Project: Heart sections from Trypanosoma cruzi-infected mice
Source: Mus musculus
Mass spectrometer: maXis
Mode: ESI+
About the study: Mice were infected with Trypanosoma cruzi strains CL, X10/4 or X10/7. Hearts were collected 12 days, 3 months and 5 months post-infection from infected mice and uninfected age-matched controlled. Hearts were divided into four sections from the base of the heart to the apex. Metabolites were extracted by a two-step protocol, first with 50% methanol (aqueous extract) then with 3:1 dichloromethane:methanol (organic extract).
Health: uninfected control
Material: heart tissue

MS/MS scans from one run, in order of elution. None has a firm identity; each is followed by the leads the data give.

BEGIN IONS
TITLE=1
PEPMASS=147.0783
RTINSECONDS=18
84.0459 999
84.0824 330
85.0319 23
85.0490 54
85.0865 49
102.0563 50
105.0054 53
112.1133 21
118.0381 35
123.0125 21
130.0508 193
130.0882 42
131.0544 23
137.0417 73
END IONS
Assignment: Mass differences fit NH3 to 130.0508. Fragments with one fitting formula: 102.0563 C4H8NO2+, 84.0459 C4H6NO+. No formula scored well. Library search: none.

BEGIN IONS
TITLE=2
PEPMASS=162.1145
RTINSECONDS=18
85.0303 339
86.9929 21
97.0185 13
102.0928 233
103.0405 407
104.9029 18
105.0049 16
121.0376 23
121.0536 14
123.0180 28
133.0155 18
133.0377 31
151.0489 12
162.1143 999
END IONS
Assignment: Mass differences fit C3H9N to 103.0405, C2H4O2 to 102.0928. Fragments with one fitting formula: 102.0928 C5H12NO+. No formula scored well. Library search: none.

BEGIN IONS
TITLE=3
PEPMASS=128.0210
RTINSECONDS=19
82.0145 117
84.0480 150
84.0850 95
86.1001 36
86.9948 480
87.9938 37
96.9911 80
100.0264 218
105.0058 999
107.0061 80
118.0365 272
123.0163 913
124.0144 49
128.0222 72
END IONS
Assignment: Mass differences fit CO to 100.0264, CH2O2 to 82.0145. No formula scored well. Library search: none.

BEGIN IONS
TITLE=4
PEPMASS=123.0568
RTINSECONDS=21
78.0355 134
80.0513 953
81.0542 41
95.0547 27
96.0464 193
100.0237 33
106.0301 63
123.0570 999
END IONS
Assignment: Mass differences fit HCN to 96.0464, HNCO to 80.0513, CH3NO to 78.0355. No formula scored well. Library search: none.

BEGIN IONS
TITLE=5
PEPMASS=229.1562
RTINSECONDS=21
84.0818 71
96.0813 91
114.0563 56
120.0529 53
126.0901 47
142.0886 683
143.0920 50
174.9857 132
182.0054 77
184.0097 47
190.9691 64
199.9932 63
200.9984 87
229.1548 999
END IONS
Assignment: Ion formula C11H21N2O3+; adduct and structure open. A better scan would help confirm this.

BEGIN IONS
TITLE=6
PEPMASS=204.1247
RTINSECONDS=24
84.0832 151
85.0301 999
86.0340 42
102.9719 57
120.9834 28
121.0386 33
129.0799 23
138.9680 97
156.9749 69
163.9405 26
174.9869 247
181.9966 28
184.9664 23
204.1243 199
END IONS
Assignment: Ion formula C9H18NO4+; adduct and structure open. A better scan would help confirm this. Much of the strong signal is not assigned to this ion.

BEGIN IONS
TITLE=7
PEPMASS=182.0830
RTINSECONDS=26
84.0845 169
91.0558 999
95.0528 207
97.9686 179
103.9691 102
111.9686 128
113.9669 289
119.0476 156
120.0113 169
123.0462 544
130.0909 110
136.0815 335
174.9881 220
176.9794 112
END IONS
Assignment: Ion formula C9H12NO3+; adduct and structure open. A better scan would help confirm this. Much of the strong signal is not assigned to this ion.

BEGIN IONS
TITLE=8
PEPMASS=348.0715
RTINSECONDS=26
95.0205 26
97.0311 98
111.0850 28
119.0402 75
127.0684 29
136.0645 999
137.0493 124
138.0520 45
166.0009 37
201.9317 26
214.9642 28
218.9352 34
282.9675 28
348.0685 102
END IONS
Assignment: Tentatively adenosine 5'-monophosphate, Nc1ncnc2c1ncn2C1OC(COP(=O)(O)O)C(O)C1O or a related isomer (C10H14N5O7P, [M+H]+). (p = 0.56).
Structure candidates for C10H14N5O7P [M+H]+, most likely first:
  adenosine 5'-monophosphate, Nc1ncnc2c1ncn2C1OC(COP(=O)(O)O)C(O)C1O (0.42)
  2'-Adenylic acid, Nc1ncnc2c1ncn2C1OC(CO)C(O)C1OP(=O)(O)O (0.16)
  N=c1ncn(C2OC(COP(=O)(O)O)C(O)C2O)c2nc[nH]c12 (0.09)
  3'-AMP, Nc1ncnc2c1ncn2C1OC(CO)C(OP(=O)(O)O)C1O (0.06)
  Alpha-adenosine monophosphate, Nc1ncnc2ncn(C3OC(COP(=O)(O)O)C(O)C3O)c12 (0.05)
  none of these (0.22)

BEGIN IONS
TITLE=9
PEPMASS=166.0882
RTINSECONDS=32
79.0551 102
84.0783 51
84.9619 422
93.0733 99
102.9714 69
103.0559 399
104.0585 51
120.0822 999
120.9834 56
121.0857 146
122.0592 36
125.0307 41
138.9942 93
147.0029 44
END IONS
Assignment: Mass differences fit CH2O2 to 120.0822. Fragments with one fitting formula: 79.0551 C6H7+. No formula scored well. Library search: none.

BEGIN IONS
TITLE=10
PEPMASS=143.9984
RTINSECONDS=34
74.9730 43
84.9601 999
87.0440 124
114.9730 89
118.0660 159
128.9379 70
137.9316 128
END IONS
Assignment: Likely inorganic or metal-containing ion. A better scan would help confirm this. (p = 0.71)

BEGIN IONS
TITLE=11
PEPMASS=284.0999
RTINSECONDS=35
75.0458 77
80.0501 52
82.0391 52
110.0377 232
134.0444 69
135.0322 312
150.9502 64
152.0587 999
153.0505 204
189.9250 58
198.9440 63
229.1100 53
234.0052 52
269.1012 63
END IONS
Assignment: Ion C10H14N5O5+, likely [M+H]+ of C10H13N5O5; structure open. Likely class: Purine nucleosides. (p = 0.90).
Assigned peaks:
  m/z 80.0501 C5H6N+
  m/z 82.0391 C3H4N3+
  m/z 134.0444 C4H8NO4+
  m/z 153.0505 C3H9N2O5+
Structure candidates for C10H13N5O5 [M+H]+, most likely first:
  Guanosine, Nc1nc2c(ncn2C2OC(CO)C(O)C2O)c(=O)[nH]1 (0.26)
  none of these (0.74)

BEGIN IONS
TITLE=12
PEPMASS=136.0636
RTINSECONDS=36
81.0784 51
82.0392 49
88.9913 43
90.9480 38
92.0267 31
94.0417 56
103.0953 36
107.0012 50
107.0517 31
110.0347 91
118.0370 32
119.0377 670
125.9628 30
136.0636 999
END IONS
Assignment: Mass differences fit NH3 to 119.0377. No formula scored well. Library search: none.

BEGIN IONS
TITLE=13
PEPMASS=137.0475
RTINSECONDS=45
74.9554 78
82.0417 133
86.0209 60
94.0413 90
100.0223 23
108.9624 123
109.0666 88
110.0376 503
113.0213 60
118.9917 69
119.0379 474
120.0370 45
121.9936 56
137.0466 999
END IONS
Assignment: Mass differences fit H2O to 119.0379, HCN to 110.0376, HNCO to 94.0413. No formula scored well. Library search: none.

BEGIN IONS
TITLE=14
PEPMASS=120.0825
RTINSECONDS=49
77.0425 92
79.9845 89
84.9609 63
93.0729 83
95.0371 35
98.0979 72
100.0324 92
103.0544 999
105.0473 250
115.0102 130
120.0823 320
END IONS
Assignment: Fragments with one fitting formula: 103.0544 C8H7+. No formula scored well. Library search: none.

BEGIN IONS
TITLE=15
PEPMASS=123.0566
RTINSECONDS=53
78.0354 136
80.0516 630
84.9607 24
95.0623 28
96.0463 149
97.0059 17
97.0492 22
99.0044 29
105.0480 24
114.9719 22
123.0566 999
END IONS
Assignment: Mass differences fit HCN to 96.0463, HNCO to 80.0516, CH3NO to 78.0354. No formula scored well. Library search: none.

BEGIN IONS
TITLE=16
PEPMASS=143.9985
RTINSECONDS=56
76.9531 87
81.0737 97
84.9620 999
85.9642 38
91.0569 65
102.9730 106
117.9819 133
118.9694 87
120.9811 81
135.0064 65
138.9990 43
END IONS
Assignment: Likely inorganic or metal-containing ion. (p = 0.80)

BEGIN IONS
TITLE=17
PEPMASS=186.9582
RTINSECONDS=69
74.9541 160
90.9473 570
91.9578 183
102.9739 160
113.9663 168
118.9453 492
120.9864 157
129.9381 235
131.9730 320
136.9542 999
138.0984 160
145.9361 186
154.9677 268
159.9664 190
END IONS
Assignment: Likely inorganic or metal-containing ion. A better scan would help confirm this. (p = 0.71)

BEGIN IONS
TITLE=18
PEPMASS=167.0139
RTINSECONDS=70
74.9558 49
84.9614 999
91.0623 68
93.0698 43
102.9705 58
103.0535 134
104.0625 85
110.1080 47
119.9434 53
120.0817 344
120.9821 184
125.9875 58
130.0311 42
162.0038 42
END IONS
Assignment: Reads as calcium adduct ion (CaC5H7N2O2+). A better scan would help confirm this. (p = 0.81)

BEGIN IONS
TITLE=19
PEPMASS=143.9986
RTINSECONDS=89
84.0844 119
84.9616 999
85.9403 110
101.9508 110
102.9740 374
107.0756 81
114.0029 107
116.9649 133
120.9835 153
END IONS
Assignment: Likely inorganic or metal-containing ion. (p = 0.80)

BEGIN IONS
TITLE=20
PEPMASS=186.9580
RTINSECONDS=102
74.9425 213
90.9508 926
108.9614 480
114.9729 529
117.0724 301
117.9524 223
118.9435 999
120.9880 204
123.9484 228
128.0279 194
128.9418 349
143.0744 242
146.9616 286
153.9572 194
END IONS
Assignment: Likely inorganic or metal-containing ion. A better scan would help confirm this. (p = 0.75)

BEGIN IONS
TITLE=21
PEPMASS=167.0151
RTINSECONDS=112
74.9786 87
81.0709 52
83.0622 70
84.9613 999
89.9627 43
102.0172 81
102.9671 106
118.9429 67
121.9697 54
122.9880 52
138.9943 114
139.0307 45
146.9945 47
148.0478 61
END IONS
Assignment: Reads as iron adduct ion (FeC7H11O+). A better scan would help confirm this. (p = 0.76)

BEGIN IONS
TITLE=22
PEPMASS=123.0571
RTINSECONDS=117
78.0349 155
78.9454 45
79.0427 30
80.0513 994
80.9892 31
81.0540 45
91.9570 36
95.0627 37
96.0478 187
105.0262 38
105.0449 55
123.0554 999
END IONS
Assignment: Mass differences fit HNCO to 80.0513, CH3NO to 78.0349. Fragments with one fitting formula: 78.0349 C5H4N+. No formula scored well. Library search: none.

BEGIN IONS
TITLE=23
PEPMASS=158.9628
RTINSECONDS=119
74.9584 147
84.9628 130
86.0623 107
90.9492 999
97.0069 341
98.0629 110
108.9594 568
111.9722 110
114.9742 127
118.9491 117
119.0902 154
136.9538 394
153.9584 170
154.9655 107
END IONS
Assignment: Likely inorganic or metal-containing ion. A better scan would help confirm this. (p = 0.75)

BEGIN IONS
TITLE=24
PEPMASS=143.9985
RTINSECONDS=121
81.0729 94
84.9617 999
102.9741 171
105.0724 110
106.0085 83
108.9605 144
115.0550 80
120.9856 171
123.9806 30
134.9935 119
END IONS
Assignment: Likely inorganic or metal-containing ion. (p = 0.80)

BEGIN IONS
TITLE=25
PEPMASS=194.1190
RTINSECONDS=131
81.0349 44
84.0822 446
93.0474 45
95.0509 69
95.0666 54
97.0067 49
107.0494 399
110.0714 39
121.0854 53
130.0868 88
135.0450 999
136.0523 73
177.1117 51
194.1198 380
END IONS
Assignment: Ion C11H16NO2+, likely [M+H]+ of C11H15NO2; structure open. (p = 0.85).
Assigned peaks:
  m/z 81.0349 C5H5O+
  m/z 84.0822 C5H10N+
  m/z 107.0494 C7H7O+ loss of C4H9NO
  m/z 130.0868 C6H12NO2+ loss of C5H4
  m/z 135.0450 C8H7O2+ loss of C3H9N
  m/z 194.1198 C11H16NO2+ precursor

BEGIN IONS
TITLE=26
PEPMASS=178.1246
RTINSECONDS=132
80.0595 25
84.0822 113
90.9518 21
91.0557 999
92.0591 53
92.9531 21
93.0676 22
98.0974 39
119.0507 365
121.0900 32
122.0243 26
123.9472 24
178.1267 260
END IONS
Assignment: Mass differences fit C3H9N to 119.0507. Fragments with one fitting formula: 84.0822 C5H10N+. No formula scored well. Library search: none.

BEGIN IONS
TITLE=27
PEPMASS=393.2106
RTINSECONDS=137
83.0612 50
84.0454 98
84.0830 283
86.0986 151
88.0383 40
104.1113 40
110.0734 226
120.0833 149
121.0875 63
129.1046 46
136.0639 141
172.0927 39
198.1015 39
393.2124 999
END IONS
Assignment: Tentative composition C17H30N4NaO5+. This spectrum alone may not be enough to confirm it.

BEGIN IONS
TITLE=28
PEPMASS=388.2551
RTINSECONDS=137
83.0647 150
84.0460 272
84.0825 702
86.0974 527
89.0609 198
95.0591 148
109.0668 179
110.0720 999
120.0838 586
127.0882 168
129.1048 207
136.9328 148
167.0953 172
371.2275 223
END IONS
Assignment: Mass differences fit NH3 to 371.2275. Fragments with one fitting formula: 127.0882 C6H11N2O+, 89.0609 C4H9O2+, 86.0974 C5H12N+, 84.0460 C4H6NO+. No formula scored well. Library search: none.

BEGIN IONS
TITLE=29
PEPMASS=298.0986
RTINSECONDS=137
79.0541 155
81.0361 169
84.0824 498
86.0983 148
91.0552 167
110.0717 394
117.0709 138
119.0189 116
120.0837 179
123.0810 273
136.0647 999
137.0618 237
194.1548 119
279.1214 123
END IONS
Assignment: Ion C11H16N5O3S+, likely [M+H]+ of C11H15N5O3S; structure open. A better scan would help confirm this. (p = 0.74).
Assigned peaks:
  m/z 79.0541 C6H7+
  m/z 91.0552 C7H7+
  m/z 110.0717 C5H8N3+
  m/z 123.0810 C8H11O+
